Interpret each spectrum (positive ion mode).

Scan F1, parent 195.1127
- productMz:70.0649 | i:4.5 | id:C4H8N+
- productMz:89.0597 | i:1.5
- productMz:98.0599 | i:1.4 | id:C5H8NO+ (loss of C5H7NO)
- productMz:121.0647 | i:1.2 | id:C8H9O+ (loss of C2H6N2O)
- productMz:133.0858 | i:0.8
- productMz:135.0797 | i:0.5 | id:C9H11O+ (loss of CH4N2O)
- productMz:138.0660 | i:0.8
- productMz:149.0601 | i:1.7 | id:C9H9O2+ (loss of CH6N2)
- productMz:153.0543 | i:0.7
- productMz:163.0861 | i:0.8 | id:C9H11N2O+ (loss of CH4O)
- productMz:165.0877 | i:1.0
- productMz:167.0703 | i:3.0
- productMz:177.0178 | i:1.7
- productMz:177.0540 | i:1.1
- productMz:177.0908 | i:0.9
- productMz:177.1103 | i:0.7
- productMz:177.1267 | i:0.8
- productMz:195.1126 | i:100.0 | id:precursor
Annotation: Ion formula probably C10H15N2O2+. Observed at 1.9 min.
Ranked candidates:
  O=C1C2CCCN2C(=O)C2CCCN12 as [M+H]+, p=0.41
  C=CCC1NC(=O)C2CCCN2C1=O as [M+H]+, p=0.04
  Pro-Pro, O=C(O)C1CCCN1C(=O)C1CCCN1 as [M+H-H2O]+, p=0.03
  something else, p=0.52

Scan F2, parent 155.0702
- productMz:72.9373 | i:2.1
- productMz:81.0695 | i:7.1 | id:C6H9+ (loss of C2H2O3)
- productMz:85.0285 | i:1.5 | id:C4H5O2+ (loss of C4H6O)
- productMz:85.0645 | i:9.7 | id:C5H9O+ (loss of C3H2O2)
- productMz:90.9471 | i:3.8
- productMz:91.0542 | i:1.4 | id:C7H7+ (loss of CH2O2 + H2O)
- productMz:93.0699 | i:1.5 | id:C7H9+ (loss of CH2O3)
- productMz:95.0487 | i:7.9 | id:C6H7O+ (loss of C2H4O2)
- productMz:95.0854 | i:1.4
- productMz:99.0437 | i:1.3 | id:C5H7O2+ (loss of C3H4O)
- productMz:108.9579 | i:2.6
- productMz:109.0644 | i:29.0 | id:C7H9O+ (loss of CH2O2)
- productMz:109.1011 | i:1.5
- productMz:113.0593 | i:2.6 | id:C6H9O2+ (loss of C2H2O)
- productMz:113.9633 | i:17.6
- productMz:121.0977 | i:2.7
- productMz:127.0751 | i:27.8 | id:C7H11O2+ (loss of CO)
- productMz:131.9740 | i:30.3
- productMz:137.0593 | i:9.0 | id:C8H9O2+ (loss of H2O)
- productMz:137.0958 | i:2.8
- productMz:137.1071 | i:1.3
- productMz:155.0704 | i:100.0 | id:precursor
Annotation: Composition C8H11O3+; not identified further. Observed at 2.0 min.

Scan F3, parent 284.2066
- productMz:89.0593 | i:41.4 | id:C4H9O2+
- productMz:107.0697 | i:3.9
- productMz:133.0856 | i:63.7 | id:C6H13O3+
- productMz:151.0959 | i:10.8 | id:C6H15O4+
- productMz:177.1119 | i:13.3
- productMz:195.1225 | i:6.6 | id:C8H19O5+ (loss of C4H11NO)
- productMz:239.1272 | i:2.9
- productMz:239.1484 | i:100.0 | id:C10H23O6+ (loss of C2H7N)
Annotation: Tentatively 3,6,9,12,15-Pentaoxaheptadecan-1-ol, CCOCCOCCOCCOCCOCCO (C12H26O6, [M+NH4]+). Class: Organooxygen compounds. Observed at 2.1 min.
Ranked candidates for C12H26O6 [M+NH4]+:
  3,6,9,12,15-Pentaoxaheptadecan-1-ol, CCOCCOCCOCCOCCOCCO, p=0.54
  something else, p=0.46

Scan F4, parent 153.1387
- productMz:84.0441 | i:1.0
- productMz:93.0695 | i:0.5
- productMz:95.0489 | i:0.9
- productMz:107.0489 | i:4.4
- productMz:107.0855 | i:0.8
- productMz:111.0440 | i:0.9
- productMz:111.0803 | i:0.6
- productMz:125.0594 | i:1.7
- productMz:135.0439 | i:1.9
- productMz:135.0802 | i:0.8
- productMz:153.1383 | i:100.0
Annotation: Ion formula probably C9H17N2+. This scan alone may not settle the call. Observed at 2.3 min.

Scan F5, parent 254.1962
- productMz:59.0499 | i:4.4 | id:C3H7O+
- productMz:89.0594 | i:14.3 | id:C4H9O2+
- productMz:103.0750 | i:47.4 | id:C5H11O2+
- productMz:121.0858 | i:2.8
- productMz:133.0856 | i:23.6 | id:C6H13O3+
- productMz:147.1015 | i:12.1
- productMz:165.1123 | i:5.2 | id:C7H17O4+ (loss of C4H11NO)
- productMz:177.1123 | i:4.4 | id:C8H17O4+ (loss of C3H11NO)
- productMz:194.0820 | i:2.3
- productMz:208.0971 | i:2.7
- productMz:209.1381 | i:100.0 | id:C9H21O5+ (loss of C2H7N)
- productMz:222.0749 | i:2.5
- productMz:236.0898 | i:4.9
- productMz:236.1288 | i:3.3
- productMz:236.1655 | i:3.1
- productMz:237.0737 | i:2.7
Annotation: Ion C11H28NO5+, likely [M+NH4]+ of C11H24O5; structure open. Class: Organooxygen compounds. Observed at 2.4 min.
Ranked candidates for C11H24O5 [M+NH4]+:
  1-[2-[2-(2-ethoxyethoxy)ethoxy]ethoxy]-2-methoxyethane, CCOCCOCCOCCOCCOC, p=0.16
  something else, p=0.84

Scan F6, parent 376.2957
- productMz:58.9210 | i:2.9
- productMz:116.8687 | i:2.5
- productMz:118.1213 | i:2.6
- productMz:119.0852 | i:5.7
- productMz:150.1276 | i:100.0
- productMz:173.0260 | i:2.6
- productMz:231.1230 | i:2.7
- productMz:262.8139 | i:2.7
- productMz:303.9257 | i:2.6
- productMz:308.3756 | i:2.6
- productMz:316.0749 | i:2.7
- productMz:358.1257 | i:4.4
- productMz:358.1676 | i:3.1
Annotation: Fragments with one fitting formula: 150.1276 C10H16N+, 119.0852 C9H11+. Candidate ion formulas, none certain: C22H38N3O2+, score 0.15. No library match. Observed at 2.5 min.

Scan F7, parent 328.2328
- productMz:89.0594 | i:73.9 | id:C4H9O2+
- productMz:107.0700 | i:6.2 | id:C4H11O3+
- productMz:133.0857 | i:100.0 | id:C6H13O3+
- productMz:151.0961 | i:5.4 | id:C6H15O4+
- productMz:177.1120 | i:33.3 | id:C8H17O4+
- productMz:195.1225 | i:8.9 | id:C8H19O5+
- productMz:221.1379 | i:2.5
- productMz:239.1487 | i:10.6 | id:C10H23O6+ (loss of C4H11NO)
- productMz:283.1748 | i:94.5 | id:C12H27O7+ (loss of C2H7N)
- productMz:284.1779 | i:2.4
Annotation: Ion C14H34NO7+, likely [M+NH4]+ of C14H30O7; structure open. Class: Organooxygen compounds. Observed at 2.6 min.
Ranked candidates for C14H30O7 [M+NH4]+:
  CCOCCOCCOCCOCCOCCOCCO, p=0.61
  something else, p=0.39

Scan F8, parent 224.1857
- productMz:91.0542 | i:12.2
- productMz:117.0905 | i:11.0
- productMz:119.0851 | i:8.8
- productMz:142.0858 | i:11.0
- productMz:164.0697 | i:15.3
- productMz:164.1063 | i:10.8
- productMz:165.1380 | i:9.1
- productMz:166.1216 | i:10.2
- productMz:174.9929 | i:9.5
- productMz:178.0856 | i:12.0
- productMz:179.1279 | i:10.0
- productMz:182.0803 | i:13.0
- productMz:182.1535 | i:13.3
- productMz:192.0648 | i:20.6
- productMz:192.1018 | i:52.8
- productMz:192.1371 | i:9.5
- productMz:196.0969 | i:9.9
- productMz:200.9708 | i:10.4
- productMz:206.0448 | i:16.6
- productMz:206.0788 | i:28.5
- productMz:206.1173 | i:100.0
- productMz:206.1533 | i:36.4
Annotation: Neutral losses: C2H7N to 179.1279. Fragments with one fitting formula: 165.1380 C10H17N2+. Formula: undetermined. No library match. Observed at 2.7 min.

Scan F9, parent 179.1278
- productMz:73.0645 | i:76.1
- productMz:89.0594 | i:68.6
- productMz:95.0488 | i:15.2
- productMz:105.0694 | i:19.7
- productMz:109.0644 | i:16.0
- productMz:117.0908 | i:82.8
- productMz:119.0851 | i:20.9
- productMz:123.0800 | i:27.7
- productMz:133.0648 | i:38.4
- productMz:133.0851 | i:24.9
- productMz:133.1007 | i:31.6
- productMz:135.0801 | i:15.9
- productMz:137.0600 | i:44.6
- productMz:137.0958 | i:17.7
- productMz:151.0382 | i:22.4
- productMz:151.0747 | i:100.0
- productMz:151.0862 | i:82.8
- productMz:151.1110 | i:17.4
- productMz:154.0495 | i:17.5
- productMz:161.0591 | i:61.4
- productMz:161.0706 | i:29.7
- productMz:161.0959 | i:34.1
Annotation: Composition C8H19O4+; not identified further. Observed at 2.7 min.

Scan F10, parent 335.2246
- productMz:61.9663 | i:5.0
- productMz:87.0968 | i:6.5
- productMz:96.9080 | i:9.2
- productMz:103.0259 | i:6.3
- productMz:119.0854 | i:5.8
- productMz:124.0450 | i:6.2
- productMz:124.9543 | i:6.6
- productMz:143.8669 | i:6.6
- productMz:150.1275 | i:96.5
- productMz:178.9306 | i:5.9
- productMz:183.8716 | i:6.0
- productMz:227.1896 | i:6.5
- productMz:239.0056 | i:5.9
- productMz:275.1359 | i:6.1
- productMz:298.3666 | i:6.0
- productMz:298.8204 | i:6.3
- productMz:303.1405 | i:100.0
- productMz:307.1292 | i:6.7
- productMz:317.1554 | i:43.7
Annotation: Fragments with one fitting formula: 150.1275 C10H16N+, 119.0854 C9H11+. Formula: undetermined. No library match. Observed at 2.7 min.

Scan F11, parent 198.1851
- productMz:72.0812 | i:0.6 | id:C4H10N+
- productMz:98.0965 | i:0.6 | id:C6H12N+
- productMz:116.1069 | i:0.8 | id:C6H14NO+ (loss of C6H10)
- productMz:127.0514 | i:0.8
- productMz:170.1366 | i:0.9
- productMz:180.1019 | i:0.6
- productMz:180.1749 | i:0.9 | id:C12H22N+ (loss of H2O)
- productMz:198.1849 | i:100.0 | id:precursor
Annotation: Ion formula probably C12H24NO+. Observed at 2.8 min.

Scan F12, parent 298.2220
- productMz:59.0489 | i:11.5 | id:C3H7O+
- productMz:89.0594 | i:32.6 | id:C4H9O2+
- productMz:96.0437 | i:3.5
- productMz:103.0750 | i:67.5 | id:C5H11O2+
- productMz:117.0538 | i:5.1 | id:C5H9O3+
- productMz:121.0639 | i:4.0 | id:C8H9O+
- productMz:133.0857 | i:50.5 | id:C6H13O3+
- productMz:135.0797 | i:3.0
- productMz:147.1013 | i:36.6 | id:C7H15O3+
- productMz:164.0804 | i:3.4
- productMz:165.1116 | i:2.8
- productMz:177.1120 | i:13.6
- productMz:184.1322 | i:7.7 | id:C10H18NO2+
- productMz:209.1370 | i:6.7 | id:C9H21O5+ (loss of C4H11NO)
- productMz:224.1643 | i:4.6
- productMz:253.1641 | i:100.0 | id:C11H25O6+ (loss of C2H7N)
- productMz:266.1483 | i:4.3
- productMz:280.0858 | i:5.5
- productMz:280.1258 | i:4.2
- productMz:280.1560 | i:3.2
- productMz:280.1908 | i:3.7
- productMz:298.2219 | i:2.7 | id:precursor
Annotation: Ion C13H32NO6+, likely [M+NH4]+ of C13H28O6; structure open. Class: Organooxygen compounds. Observed at 3.0 min.

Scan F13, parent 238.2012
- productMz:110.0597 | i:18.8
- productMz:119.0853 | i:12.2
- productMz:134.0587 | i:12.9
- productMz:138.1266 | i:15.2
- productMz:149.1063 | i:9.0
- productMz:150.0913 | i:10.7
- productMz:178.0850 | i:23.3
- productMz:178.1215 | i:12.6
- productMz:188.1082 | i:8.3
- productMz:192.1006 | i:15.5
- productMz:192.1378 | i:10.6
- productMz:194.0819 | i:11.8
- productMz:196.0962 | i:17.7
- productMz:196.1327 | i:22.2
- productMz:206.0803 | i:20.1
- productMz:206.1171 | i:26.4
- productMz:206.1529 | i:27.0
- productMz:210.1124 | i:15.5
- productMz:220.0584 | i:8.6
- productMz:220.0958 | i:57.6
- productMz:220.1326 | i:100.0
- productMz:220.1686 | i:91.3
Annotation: Formula: undetermined. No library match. Observed at 3.1 min.

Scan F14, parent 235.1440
- productMz:86.0961 | i:40.1 | id:C5H12N+
- productMz:111.0533 | i:4.6
- productMz:133.0762 | i:1.3
- productMz:151.0387 | i:11.3
- productMz:175.0752 | i:1.3
- productMz:189.0548 | i:0.9
- productMz:189.0899 | i:1.9 | id:C12H13O2+ (loss of CH6N2)
- productMz:193.0851 | i:1.0
- productMz:207.1006 | i:1.7
- productMz:217.0496 | i:1.1
- productMz:217.0848 | i:1.7
- productMz:217.1339 | i:0.9
- productMz:235.1442 | i:100.0 | id:precursor
Annotation: Ion formula probably C13H19N2O2+. This scan alone may not settle the call. Observed at 3.1 min.

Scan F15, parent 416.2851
- productMz:87.0435 | i:3.2
- productMz:89.0593 | i:75.5 | id:C4H9O2+
- productMz:103.0386 | i:3.3
- productMz:107.0700 | i:6.6 | id:C4H11O3+
- productMz:131.0698 | i:2.5
- productMz:133.0856 | i:100.0 | id:C6H13O3+
- productMz:151.0963 | i:2.3
- productMz:177.1118 | i:32.7 | id:C8H17O4+
- productMz:195.1224 | i:2.5
- productMz:221.1380 | i:3.8
- productMz:239.1489 | i:3.8
- productMz:283.1743 | i:4.7 | id:C12H27O7+
- productMz:327.2009 | i:6.1 | id:C14H31O8+ (loss of C4H11NO)
- productMz:371.2267 | i:21.4 | id:C16H35O9+ (loss of C2H7N)
Annotation: Ion C18H42NO9+, likely [M+NH4]+ of C18H38O9; structure open. Class: Organooxygen compounds. Observed at 3.2 min.
Ranked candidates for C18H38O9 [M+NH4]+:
  3,6,9,12,15,18,21,24-octaoxahexacosan-1-ol, CCOCCOCCOCCOCCOCCOCCOCCOCCO, p=0.41
  something else, p=0.59

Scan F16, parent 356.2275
- productMz:52.0438 | i:6.5
- productMz:73.0285 | i:12.5 | id:C3H5O2+
- productMz:87.0439 | i:10.7 | id:C4H7O2+
- productMz:89.0594 | i:61.8 | id:C4H9O2+
- productMz:101.0593 | i:100.0 | id:C5H9O2+
- productMz:103.0386 | i:14.4 | id:C4H7O3+
- productMz:103.0752 | i:10.2 | id:C5H11O2+
- productMz:117.0542 | i:58.1 | id:C5H9O3+
- productMz:131.0700 | i:9.5 | id:C6H11O3+
- productMz:133.0856 | i:78.7 | id:C6H13O3+
- productMz:145.0858 | i:16.7 | id:C7H13O3+
- productMz:177.1121 | i:21.8 | id:C8H17O4+
- productMz:192.1015 | i:8.4 | id:C11H14NO2+
- productMz:239.1475 | i:6.5 | id:C10H23O6+
- productMz:242.1754 | i:13.0 | id:C13H24NO3+
- productMz:283.1741 | i:39.4 | id:C12H27O7+ (loss of C3H7NO)
- productMz:296.1378 | i:12.8
- productMz:311.1699 | i:12.1 | id:C13H27O8+ (loss of C2H7N)
- productMz:338.0990 | i:8.3
- productMz:338.1347 | i:6.6
- productMz:338.1973 | i:7.2
- productMz:338.2328 | i:11.1
Annotation: Ion C15H34NO8+, likely [M+NH4]+ of C15H30O8; structure open. Observed at 3.3 min.
Ranked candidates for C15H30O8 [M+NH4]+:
  CCOC(=O)CCOCCOCCOCCOCCOCCO, p=0.49
  something else, p=0.51

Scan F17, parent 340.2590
- productMz:114.0910 | i:2.8
- productMz:209.1646 | i:12.9 | id:C12H21N2O+
- productMz:227.1751 | i:14.6 | id:C12H23N2O2+
- productMz:322.2483 | i:100.0 | id:C18H32N3O2+ (loss of H2O)
- productMz:340.2587 | i:91.2 | id:precursor
Annotation: [M+H]+ of C18H33N3O3, probably O=C1CCCCCNC(=O)CCCCCNC(=O)CCCCCN1. Class: Lactams. Observed at 3.3 min.
Ranked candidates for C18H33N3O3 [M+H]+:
  O=C1CCCCCNC(=O)CCCCCNC(=O)CCCCCN1, p=0.75
  something else, p=0.25

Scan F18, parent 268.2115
- productMz:59.0497 | i:6.8 | id:C3H7O+
- productMz:103.0750 | i:100.0 | id:C5H11O2+
- productMz:111.0437 | i:7.7 | id:C6H7O2+
- productMz:139.0369 | i:8.5
- productMz:142.1222 | i:11.6
- productMz:147.1016 | i:31.6 | id:C7H15O3+
- productMz:148.0873 | i:10.0
- productMz:154.0864 | i:8.8
- productMz:184.1331 | i:17.3 | id:C10H18NO2+ (loss of C2H12O3)
- productMz:209.0796 | i:8.6
- productMz:223.0954 | i:10.5
- productMz:223.1533 | i:29.3 | id:C10H23O5+ (loss of C2H7N)
- productMz:236.0907 | i:5.3
- productMz:236.1643 | i:8.6
- productMz:237.0737 | i:9.1
- productMz:241.1644 | i:11.0
- productMz:245.0105 | i:6.4
- productMz:247.8550 | i:6.4
- productMz:250.1325 | i:17.1
- productMz:250.1807 | i:9.4
- productMz:251.0905 | i:22.7
- productMz:268.2126 | i:56.8 | id:precursor
Annotation: Ion C12H30NO5+, likely [M+NH4]+ of C12H26O5; structure open. Class: Organooxygen compounds. This scan alone may not settle the call. Observed at 3.4 min.

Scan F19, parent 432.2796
- productMz:87.0438 | i:4.9 | id:C4H7O2+
- productMz:89.0593 | i:86.3 | id:C4H9O2+
- productMz:90.0626 | i:2.3
- productMz:107.0699 | i:6.5 | id:C4H11O3+
- productMz:131.0702 | i:3.1
- productMz:133.0856 | i:100.0 | id:C6H13O3+
- productMz:134.0889 | i:4.2
- productMz:151.0964 | i:2.4
- productMz:177.1119 | i:26.1 | id:C8H17O4+
- productMz:221.1382 | i:2.7
- productMz:415.2527 | i:4.3 | id:C18H39O10+ (loss of NH3)
Annotation: [M+NH4]+ of C18H38O10, probably Nonaethylene glycol, OCCOCCOCCOCCOCCOCCOCCOCCOCCO. Class: Organooxygen compounds. Observed at 3.4 min.
Ranked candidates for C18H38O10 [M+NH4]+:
  Nonaethylene glycol, OCCOCCOCCOCCOCCOCCOCCOCCOCCO, p=0.88
  something else, p=0.12

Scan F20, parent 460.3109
- productMz:87.0437 | i:4.2 | id:C4H7O2+
- productMz:89.0593 | i:73.2 | id:C4H9O2+
- productMz:90.0626 | i:2.6
- productMz:107.0699 | i:5.9 | id:C4H11O3+
- productMz:131.0700 | i:2.8
- productMz:133.0856 | i:100.0 | id:C6H13O3+
- productMz:134.0890 | i:4.8
- productMz:151.0964 | i:2.2
- productMz:177.1118 | i:28.1 | id:C8H17O4+
- productMz:221.1379 | i:3.5
- productMz:239.1482 | i:2.1
- productMz:283.1745 | i:2.7
- productMz:327.2008 | i:2.8
- productMz:371.2272 | i:2.4
- productMz:415.2527 | i:7.1 | id:C18H39O10+ (loss of C2H7N)
Annotation: Tentatively PEG-10EO, CCOCCOCCOCCOCCOCCOCCOCCOCCOCCO (C20H42O10, [M+NH4]+). Class: Organooxygen compounds. Observed at 3.5 min.
Ranked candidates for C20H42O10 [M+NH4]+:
  PEG-10EO, CCOCCOCCOCCOCCOCCOCCOCCOCCOCCO, p=0.55
  something else, p=0.45

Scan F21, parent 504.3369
- productMz:87.0435 | i:6.3 | id:C4H7O2+
- productMz:89.0592 | i:80.4 | id:C4H9O2+
- productMz:107.0697 | i:6.6 | id:C4H11O3+
- productMz:131.0698 | i:4.0 | id:C6H11O3+
- productMz:133.0854 | i:100.0 | id:C6H13O3+
- productMz:134.0889 | i:3.4
- productMz:175.0957 | i:2.2
- productMz:177.1115 | i:26.0 | id:C8H17O4+
- productMz:221.1374 | i:3.0
- productMz:239.1482 | i:2.2
- productMz:283.1734 | i:2.1
- productMz:459.2788 | i:4.2 | id:C20H43O11+ (loss of C2H7N)
Annotation: Tentatively CCOCCOCCOCCOCCOCCOCCOCCOCCOCCOCCO (C22H46O11, [M+NH4]+). Class: Organooxygen compounds. Observed at 3.6 min.
Ranked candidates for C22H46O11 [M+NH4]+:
  CCOCCOCCOCCOCCOCCOCCOCCOCCOCCOCCO, p=0.64
  OCCOCCOCCOCCOCCCCOCCOCCOCCOCCOCCO, p=0.03
  something else, p=0.33

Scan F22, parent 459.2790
- productMz:87.0436 | i:7.6 | id:C4H7O2+
- productMz:89.0592 | i:100.0 | id:C4H9O2+
- productMz:107.0698 | i:7.4 | id:C4H11O3+
- productMz:130.0858 | i:2.8
- productMz:131.0698 | i:3.2
- productMz:133.0855 | i:82.2 | id:C6H13O3+
- productMz:177.1115 | i:12.6 | id:C8H17O4+
Annotation: [M+H]+ of C20H42O11, probably decaethylene glycol, OCCOCCOCCOCCOCCOCCOCCOCCOCCOCCO. Class: Organooxygen compounds. Observed at 3.7 min.
Ranked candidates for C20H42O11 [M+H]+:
  decaethylene glycol, OCCOCCOCCOCCOCCOCCOCCOCCOCCOCCO, p=0.70
  something else, p=0.30

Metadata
Source given for the study: environmental samples
Instrument: LTQ Orbitrap Elite
Study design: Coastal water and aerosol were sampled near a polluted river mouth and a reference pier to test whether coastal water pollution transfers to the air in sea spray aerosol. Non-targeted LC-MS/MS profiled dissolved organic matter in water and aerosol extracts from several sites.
Run details: latitude and longitude as deposited: 32.63 N, 117.14 W; material: aerosol; method: LC-MS/MS positive mode, LTQ Orbitrap Elite; setting: coastal air
Project: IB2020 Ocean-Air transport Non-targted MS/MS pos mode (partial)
